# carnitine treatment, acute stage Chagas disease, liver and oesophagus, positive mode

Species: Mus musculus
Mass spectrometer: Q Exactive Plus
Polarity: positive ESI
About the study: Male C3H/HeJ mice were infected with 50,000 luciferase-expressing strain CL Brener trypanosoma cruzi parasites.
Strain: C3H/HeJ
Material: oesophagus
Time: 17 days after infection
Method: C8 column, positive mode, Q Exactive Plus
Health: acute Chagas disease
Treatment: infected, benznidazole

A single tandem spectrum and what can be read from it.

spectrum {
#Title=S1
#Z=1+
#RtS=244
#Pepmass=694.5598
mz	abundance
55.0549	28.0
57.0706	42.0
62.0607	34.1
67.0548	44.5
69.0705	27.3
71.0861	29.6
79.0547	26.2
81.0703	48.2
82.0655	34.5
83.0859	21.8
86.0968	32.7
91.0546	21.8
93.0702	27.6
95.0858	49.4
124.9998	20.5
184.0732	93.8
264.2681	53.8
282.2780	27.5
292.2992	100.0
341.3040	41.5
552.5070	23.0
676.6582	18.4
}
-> Low-mass fragments fit 95.0858 C7H11+, 93.0702 C7H9+, 91.0546 C7H7+, 86.0968 C5H12N+, 83.0859 C6H11+, 82.0655 C5H8N+, 81.0703 C6H9+, 79.0547 C6H7+, 71.0861 C5H11+, 69.0705 C5H9+, 67.0548 C5H7+, 62.0607 C2H8NO+, 57.0706 C4H9+, 55.0549 C4H7+.
